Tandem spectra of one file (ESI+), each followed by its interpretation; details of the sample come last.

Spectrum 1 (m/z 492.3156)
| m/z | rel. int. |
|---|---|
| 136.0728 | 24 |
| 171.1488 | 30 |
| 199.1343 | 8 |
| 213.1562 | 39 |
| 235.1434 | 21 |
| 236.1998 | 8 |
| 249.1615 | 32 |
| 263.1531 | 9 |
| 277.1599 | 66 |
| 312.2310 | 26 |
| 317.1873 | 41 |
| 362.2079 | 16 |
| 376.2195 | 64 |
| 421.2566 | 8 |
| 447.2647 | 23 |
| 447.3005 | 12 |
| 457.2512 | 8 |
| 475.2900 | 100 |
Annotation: Ion formula probably C25H42N5O5+. Estimated probability 0.69. Observed at 1387 s.
Peak assignments: 171.1488 C9H19N2O+; 199.1343 C11H19O3+; 235.1434 C13H19N2O2+; 249.1615 C14H21N2O2+; 263.1531 C18H19N2+; 317.1873 C18H25N2O3+; 362.2079 C19H28N3O4+; 475.2900 C25H39N4O5+

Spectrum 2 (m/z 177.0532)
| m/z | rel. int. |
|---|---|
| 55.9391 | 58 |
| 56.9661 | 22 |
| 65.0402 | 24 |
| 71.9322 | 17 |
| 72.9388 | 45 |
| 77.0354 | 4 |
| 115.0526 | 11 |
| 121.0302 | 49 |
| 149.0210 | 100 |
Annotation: Ion formula probably C10H9O3+. A better scan would help confirm this. Some main peaks are unassigned, so the spectrum may be mixed. Observed at 1383 s.

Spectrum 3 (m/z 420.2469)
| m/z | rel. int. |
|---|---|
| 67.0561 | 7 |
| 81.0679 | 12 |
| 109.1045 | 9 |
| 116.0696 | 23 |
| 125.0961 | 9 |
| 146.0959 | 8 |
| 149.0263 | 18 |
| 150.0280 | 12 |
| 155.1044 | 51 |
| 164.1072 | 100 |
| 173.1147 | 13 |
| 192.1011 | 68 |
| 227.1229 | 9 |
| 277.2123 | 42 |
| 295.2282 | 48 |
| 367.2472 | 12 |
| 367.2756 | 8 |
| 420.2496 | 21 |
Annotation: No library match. Candidate ion formulas, none certain: C18H40NNaO6P+, score 0.18. By mass alone: 116.0696 C5H10NO2+. Observed at 1391 s.

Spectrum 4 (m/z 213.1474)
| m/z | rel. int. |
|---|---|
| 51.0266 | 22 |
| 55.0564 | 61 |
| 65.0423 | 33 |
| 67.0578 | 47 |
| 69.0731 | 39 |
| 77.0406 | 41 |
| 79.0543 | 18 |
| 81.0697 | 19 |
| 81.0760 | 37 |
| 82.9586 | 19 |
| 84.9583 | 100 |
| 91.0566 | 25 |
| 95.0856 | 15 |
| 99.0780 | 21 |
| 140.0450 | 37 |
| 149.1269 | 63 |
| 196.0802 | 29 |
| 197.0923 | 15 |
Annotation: The ion is C12H21O3+. Some main peaks are unassigned, so the spectrum may be mixed. Observed at 1399 s.

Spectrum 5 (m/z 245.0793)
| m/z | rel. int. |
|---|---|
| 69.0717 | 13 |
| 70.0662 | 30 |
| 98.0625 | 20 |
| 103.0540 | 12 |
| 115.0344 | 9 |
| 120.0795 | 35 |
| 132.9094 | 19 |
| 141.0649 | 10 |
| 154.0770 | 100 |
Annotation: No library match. No confident formula. By mass alone: 103.0540 C8H7+, 70.0662 C4H8N+. Often a marker: 70.0662 (proline immonium); isomers are possible. Observed at 1381 s.

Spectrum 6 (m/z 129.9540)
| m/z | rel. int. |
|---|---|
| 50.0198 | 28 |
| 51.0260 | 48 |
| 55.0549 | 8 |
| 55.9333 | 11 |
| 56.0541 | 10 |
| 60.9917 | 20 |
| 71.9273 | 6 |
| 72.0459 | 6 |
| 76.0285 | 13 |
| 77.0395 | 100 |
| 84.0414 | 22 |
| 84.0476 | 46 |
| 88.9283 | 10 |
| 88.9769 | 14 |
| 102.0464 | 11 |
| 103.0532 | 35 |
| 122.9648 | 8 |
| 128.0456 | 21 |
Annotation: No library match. No confident formula. Observed at 1373 s.

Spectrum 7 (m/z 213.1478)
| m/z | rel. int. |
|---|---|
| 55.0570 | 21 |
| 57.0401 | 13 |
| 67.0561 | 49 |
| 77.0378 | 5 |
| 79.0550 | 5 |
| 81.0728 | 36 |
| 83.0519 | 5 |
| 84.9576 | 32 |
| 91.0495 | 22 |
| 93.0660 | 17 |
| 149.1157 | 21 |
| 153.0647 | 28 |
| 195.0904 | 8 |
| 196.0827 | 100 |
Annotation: Ion C12H21O3+, likely [M+H]+ of C12H20O3; structure open. Some main peaks are unassigned, so the spectrum may be mixed. Observed at 1374 s.

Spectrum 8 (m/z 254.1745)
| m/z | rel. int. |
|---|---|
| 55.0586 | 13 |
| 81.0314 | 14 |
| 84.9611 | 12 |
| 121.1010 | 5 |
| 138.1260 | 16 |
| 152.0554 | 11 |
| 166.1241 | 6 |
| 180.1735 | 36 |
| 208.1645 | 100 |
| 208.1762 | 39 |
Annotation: Ion formula probably C14H24NO3+. Some main peaks are unassigned, so the spectrum may be mixed. Observed at 1399 s.

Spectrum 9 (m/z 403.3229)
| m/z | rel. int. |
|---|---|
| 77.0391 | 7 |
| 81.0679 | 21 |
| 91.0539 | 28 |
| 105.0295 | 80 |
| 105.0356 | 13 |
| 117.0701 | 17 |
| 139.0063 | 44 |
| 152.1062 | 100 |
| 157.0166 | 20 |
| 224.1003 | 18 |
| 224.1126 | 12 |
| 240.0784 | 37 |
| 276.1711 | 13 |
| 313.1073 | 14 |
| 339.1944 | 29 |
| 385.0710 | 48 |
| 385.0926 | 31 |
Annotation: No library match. No confident formula. By mass alone: 117.0701 C9H9+, 91.0539 C7H7+, 77.0391 C6H5+. Often a marker: 91.0539 (benzyl or tropylium); isomers are possible. Observed at 1403 s.

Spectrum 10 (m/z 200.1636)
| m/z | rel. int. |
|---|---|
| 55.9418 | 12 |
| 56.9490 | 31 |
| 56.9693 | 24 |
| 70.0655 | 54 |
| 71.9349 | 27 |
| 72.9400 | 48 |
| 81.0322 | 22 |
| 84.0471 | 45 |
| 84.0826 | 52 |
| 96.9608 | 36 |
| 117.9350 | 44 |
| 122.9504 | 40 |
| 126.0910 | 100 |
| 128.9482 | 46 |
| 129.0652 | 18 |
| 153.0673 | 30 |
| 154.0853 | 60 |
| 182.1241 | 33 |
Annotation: Ion formula probably C11H22NO2+. Some main peaks are unassigned, so the spectrum may be mixed. Observed at 1398 s.

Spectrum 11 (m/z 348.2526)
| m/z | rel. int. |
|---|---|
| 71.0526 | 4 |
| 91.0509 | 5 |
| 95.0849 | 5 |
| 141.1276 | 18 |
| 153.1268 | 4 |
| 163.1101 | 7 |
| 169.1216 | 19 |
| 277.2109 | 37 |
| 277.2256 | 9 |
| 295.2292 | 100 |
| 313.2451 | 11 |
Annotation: Ion formula probably C21H34NO3+. A better scan would help confirm this. Estimated probability 0.87. Observed at 1381 s.
Peak assignments: 95.0849 C7H11+; 141.1276 C9H17O+; 153.1268 C10H17O+; 169.1216 C10H17O2+; 295.2292 C21H29N+•

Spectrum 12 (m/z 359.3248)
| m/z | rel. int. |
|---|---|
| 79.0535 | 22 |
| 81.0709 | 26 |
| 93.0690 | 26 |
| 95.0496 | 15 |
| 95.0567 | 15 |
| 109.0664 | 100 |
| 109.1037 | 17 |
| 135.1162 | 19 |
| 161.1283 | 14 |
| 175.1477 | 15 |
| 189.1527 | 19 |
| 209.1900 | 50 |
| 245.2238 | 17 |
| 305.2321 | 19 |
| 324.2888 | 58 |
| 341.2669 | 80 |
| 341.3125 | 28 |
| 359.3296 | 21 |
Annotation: The ion is C20H43N2O3+. A better scan would help confirm this. Observed at 1372 s.

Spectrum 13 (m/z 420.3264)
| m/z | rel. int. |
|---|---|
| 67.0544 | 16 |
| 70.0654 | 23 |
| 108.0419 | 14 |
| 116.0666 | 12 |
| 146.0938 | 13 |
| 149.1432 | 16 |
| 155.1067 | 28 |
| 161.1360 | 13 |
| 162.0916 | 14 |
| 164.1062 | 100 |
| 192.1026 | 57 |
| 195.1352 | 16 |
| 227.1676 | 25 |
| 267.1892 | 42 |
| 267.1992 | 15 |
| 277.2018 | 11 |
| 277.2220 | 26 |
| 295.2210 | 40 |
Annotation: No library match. No confident formula. By mass alone: 70.0654 C4H8N+, 67.0544 C5H7+. Often a marker: 70.0654 (proline immonium); isomers are possible. Observed at 1400 s.

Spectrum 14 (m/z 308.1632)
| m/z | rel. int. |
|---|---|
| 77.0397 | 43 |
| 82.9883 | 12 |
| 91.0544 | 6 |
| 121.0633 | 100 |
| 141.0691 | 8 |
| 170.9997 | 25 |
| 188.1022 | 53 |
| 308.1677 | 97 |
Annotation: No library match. No confident formula. By mass alone: 91.0544 C7H7+, 77.0397 C6H5+. Observed at 1387 s.

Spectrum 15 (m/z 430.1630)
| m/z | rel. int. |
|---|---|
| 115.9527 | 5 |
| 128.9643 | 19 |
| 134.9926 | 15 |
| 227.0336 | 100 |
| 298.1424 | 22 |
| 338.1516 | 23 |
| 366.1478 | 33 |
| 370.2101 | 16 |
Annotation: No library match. Candidate ion formulas, none certain: C18H28N3O7S+, score 0.11. Losses from the precursor: CH2O2 + H2O to 366.1478. Observed at 1403 s.

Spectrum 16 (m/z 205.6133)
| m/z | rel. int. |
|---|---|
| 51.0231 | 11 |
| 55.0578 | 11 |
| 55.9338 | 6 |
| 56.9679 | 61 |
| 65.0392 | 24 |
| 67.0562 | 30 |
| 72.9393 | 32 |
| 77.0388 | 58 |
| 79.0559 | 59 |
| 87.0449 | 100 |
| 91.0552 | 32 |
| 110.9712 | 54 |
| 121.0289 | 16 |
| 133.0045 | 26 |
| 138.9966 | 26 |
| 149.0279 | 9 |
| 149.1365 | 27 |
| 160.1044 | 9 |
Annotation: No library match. No confident formula. Observed at 1401 s.

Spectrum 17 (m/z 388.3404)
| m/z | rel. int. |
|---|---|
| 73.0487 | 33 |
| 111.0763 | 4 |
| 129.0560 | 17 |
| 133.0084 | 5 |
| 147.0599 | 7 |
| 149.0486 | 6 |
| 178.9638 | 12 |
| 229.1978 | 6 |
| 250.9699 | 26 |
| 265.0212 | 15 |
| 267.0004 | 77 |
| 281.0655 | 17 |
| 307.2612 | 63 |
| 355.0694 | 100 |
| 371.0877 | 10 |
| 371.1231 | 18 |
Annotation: Likely siloxane background ion. Estimated probability 0.95. Observed at 1401 s.

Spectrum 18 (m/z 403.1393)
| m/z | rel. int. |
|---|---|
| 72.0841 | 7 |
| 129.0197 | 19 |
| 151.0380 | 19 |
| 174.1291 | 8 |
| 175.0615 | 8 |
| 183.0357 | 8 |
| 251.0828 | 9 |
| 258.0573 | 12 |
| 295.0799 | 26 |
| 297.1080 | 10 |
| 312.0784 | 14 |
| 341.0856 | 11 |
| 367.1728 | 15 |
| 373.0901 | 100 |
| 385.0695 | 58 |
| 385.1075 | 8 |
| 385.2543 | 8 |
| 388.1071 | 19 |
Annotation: [M+H]+ of C21H22O8; a weak lead is Hexamethylquercetagetin, COc1ccc(-c2oc3cc(OC)c(OC)c(OC)c3c(=O)c2OC)cc1OC or something close to it. Likely class: Flavonoids. Estimated probability 0.52. Observed at 1378 s.
Peak assignments: 151.0380 C8H7O3+; 175.0615 C7H11O5+; 295.0799 C14H15O7+; 312.0784 C21H12O3+•; 373.0901 C19H17O8+

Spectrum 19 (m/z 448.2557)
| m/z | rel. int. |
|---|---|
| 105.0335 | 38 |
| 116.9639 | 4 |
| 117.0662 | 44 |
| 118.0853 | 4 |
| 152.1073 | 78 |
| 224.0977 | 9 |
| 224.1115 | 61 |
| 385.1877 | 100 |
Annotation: Ion formula probably C27H34N3O3+. Observed at 1371 s.

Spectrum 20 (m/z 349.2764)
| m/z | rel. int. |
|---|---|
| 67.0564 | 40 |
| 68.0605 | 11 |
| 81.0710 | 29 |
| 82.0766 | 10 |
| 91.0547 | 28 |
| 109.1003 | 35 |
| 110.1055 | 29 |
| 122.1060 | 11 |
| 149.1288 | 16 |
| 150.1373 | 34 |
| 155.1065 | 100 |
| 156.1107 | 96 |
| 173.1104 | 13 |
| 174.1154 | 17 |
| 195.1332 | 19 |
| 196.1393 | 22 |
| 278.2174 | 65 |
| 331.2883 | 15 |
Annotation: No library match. No confident formula. By mass alone: 91.0547 C7H7+, 81.0710 C6H9+. Often a marker: 91.0547 (benzyl or tropylium); isomers are possible. Observed at 1401 s.

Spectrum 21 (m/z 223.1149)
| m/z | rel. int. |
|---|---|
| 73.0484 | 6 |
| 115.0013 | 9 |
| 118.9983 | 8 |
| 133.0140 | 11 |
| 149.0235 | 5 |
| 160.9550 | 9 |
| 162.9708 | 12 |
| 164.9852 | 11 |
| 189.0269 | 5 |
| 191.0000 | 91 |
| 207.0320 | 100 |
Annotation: Likely siloxane background ion. Estimated probability 0.95. Observed at 1406 s.

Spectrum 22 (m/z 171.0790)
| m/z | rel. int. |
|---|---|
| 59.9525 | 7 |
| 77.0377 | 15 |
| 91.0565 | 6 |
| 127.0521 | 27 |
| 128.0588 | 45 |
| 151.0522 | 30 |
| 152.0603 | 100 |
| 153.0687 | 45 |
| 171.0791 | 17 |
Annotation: The ion is C12H11O+. A better scan would help confirm this. Some main peaks are unassigned, so the spectrum may be mixed. Observed at 1385 s.

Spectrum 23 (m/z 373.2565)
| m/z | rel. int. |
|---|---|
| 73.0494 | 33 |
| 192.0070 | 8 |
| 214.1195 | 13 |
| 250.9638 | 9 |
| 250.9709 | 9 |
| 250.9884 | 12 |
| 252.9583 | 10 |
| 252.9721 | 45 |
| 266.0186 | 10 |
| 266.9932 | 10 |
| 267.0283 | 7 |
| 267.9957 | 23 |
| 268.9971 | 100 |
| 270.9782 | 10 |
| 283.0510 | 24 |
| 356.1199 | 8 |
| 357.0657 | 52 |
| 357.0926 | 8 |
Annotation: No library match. No confident formula. Observed at 1391 s.

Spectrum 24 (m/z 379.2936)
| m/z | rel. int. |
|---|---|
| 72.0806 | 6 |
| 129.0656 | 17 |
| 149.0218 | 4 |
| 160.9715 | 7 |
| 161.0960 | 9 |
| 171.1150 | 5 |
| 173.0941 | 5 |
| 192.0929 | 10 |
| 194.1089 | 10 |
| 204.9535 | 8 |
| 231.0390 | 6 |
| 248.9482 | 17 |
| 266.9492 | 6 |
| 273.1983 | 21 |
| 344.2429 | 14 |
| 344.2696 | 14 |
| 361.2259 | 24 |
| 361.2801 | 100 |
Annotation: Ion formula probably C22H39N2O3+. A better scan would help confirm this. Observed at 1377 s.

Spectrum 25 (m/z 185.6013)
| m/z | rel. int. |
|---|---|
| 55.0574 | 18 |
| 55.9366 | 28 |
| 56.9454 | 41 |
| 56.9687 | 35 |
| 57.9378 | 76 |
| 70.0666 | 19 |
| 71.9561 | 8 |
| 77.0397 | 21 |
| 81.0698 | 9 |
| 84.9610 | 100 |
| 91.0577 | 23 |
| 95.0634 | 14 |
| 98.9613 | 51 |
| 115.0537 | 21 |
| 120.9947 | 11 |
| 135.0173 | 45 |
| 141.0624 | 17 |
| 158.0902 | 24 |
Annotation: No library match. No confident formula. Observed at 1378 s.

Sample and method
Source given for the study: vinegar
Mass spectrometer: Agilent 5977B,  TripleTOF5600
Run details: material: commercial vinegar
Study: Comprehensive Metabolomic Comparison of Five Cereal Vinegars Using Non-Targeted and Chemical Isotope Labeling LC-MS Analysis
